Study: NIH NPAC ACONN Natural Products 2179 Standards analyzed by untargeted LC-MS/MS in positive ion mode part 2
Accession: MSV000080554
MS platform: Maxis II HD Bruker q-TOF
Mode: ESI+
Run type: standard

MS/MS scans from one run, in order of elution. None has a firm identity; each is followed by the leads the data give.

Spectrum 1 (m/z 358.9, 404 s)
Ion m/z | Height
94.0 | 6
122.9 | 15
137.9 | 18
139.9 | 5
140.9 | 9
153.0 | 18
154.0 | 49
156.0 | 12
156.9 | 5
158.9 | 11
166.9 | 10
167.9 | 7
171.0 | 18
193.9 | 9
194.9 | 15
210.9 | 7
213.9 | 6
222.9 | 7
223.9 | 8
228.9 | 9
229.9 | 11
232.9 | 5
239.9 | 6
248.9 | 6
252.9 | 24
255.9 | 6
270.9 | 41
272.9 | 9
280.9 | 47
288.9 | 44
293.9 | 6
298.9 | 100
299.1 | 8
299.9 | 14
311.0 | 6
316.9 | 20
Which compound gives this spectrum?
Reads as inorganic or metal-containing ion. This scan alone may not settle the call. Estimated probability 0.70.

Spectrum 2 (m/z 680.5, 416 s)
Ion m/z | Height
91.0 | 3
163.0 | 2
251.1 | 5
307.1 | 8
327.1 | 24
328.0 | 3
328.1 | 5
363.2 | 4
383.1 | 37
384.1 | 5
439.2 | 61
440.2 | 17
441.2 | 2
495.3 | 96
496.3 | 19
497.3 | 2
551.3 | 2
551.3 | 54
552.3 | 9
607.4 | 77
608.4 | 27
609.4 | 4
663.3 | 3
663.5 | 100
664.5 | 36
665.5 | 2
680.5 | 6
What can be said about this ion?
Likely Tris(2,4-di-tert-butylphenyl)phosphate, CC(C)(C)c1ccc(OP(=O)(Oc2ccc(C(C)(C)C)cc2C(C)(C)C)Oc2ccc(C(C)(C)C)cc2C(C)(C)C)c(C(C)(C)C)c1 (C42H63O4P, [M+NH4]+). Class: Organic phosphoric acids and derivatives. Estimated probability 0.84.
Candidates for C42H63O4P [M+NH4]+, with the chance of each: Tris(2,4-di-tert-butylphenyl)phosphate, CC(C)(C)c1ccc(OP(=O)(Oc2ccc(C(C)(C)C)cc2C(C)(C)C)Oc2ccc(C(C)(C)C)cc2C(C)(C)C)c(C(C)(C)C)c1 (0.84); other (0.16)

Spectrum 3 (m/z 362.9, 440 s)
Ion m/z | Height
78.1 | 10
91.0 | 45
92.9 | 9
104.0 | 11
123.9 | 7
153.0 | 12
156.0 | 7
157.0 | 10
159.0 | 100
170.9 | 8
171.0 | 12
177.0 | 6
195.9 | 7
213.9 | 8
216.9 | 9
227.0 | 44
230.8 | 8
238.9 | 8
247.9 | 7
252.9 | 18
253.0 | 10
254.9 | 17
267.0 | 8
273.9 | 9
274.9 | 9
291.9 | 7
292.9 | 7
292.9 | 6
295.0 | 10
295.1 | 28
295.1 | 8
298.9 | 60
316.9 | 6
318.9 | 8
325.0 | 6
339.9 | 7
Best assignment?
Reads as inorganic or metal-containing ion. This scan alone may not settle the call. Estimated probability 0.72.

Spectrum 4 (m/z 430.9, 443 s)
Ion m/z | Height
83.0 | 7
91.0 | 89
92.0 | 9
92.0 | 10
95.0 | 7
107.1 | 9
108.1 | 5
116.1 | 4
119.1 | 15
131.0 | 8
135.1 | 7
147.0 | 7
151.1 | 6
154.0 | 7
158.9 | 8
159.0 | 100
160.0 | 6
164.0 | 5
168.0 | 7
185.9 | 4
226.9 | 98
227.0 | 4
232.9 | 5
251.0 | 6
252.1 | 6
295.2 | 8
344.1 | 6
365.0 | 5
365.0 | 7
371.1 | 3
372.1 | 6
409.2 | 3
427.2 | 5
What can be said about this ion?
Reads as inorganic or metal-containing ion. Estimated probability 0.80.

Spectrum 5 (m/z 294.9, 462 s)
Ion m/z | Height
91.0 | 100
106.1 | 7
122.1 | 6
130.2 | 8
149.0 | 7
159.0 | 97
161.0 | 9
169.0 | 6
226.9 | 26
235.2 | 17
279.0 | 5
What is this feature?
Reads as inorganic or metal-containing ion. Estimated probability 0.80.

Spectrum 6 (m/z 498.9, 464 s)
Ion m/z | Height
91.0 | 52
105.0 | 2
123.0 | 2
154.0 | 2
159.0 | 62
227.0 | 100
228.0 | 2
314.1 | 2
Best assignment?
Reads as inorganic or metal-containing ion. Estimated probability 0.80.

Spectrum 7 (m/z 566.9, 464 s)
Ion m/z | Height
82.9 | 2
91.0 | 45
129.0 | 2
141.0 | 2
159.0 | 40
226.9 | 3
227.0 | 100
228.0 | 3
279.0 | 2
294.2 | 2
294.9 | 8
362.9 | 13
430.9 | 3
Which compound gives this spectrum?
Reads as inorganic or metal-containing ion. Estimated probability 0.80.

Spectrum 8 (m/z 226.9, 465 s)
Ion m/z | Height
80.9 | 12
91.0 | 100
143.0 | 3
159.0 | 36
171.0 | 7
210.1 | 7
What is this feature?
Reads as inorganic or metal-containing ion. This scan alone may not settle the call. Estimated probability 0.73.

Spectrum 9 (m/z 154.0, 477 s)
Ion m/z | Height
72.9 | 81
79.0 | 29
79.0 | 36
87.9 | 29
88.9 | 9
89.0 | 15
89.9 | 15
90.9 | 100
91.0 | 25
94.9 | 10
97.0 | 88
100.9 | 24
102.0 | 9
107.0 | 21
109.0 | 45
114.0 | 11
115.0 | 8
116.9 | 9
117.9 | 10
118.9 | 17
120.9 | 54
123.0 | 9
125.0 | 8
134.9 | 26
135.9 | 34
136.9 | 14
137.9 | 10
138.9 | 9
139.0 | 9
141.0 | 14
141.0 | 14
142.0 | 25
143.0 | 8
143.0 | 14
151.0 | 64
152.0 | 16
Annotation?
Reads as inorganic or metal-containing ion. This scan alone may not settle the call. Estimated probability 0.70.

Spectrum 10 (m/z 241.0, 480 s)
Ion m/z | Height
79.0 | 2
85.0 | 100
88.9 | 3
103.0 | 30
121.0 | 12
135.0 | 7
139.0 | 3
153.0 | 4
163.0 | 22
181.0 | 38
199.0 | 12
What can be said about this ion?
Reads as inorganic or metal-containing ion. Estimated probability 0.80.

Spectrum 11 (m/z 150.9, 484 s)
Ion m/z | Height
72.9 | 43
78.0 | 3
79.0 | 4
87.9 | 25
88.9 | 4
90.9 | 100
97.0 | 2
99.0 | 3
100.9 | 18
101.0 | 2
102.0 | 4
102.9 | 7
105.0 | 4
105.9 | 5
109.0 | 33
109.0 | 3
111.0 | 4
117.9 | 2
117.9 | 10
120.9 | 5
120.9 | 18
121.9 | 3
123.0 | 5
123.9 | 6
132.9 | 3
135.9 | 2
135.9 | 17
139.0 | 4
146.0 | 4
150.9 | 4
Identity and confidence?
Reads as inorganic or metal-containing ion. Estimated probability 0.80.

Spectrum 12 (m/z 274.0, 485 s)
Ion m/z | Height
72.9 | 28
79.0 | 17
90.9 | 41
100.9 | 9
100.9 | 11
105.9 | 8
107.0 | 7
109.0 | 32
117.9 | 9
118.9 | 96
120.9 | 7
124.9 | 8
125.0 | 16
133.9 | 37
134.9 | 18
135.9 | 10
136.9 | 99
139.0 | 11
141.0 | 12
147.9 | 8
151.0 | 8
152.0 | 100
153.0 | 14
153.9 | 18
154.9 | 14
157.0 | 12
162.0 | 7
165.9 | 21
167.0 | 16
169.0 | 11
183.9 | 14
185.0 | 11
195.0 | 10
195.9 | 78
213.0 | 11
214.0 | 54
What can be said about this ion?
Reads as inorganic or metal-containing ion. Estimated probability 0.80.

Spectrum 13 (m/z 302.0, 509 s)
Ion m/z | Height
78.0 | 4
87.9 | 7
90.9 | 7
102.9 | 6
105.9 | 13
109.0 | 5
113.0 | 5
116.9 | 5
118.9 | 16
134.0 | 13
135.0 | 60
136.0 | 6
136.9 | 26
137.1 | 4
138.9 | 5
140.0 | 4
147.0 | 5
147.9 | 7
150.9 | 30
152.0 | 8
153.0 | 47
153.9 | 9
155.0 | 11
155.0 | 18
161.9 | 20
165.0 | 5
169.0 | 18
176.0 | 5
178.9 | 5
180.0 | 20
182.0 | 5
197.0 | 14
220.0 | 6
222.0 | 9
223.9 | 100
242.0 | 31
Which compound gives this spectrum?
Reads as inorganic or metal-containing ion. Estimated probability 0.80.

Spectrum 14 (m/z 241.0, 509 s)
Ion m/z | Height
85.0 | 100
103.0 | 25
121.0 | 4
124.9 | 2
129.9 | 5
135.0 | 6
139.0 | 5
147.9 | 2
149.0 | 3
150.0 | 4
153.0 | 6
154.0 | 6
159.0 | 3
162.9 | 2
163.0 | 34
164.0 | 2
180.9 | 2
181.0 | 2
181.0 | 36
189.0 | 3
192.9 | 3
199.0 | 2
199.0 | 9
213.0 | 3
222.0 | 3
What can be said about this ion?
Reads as inorganic or metal-containing ion. Estimated probability 0.80.
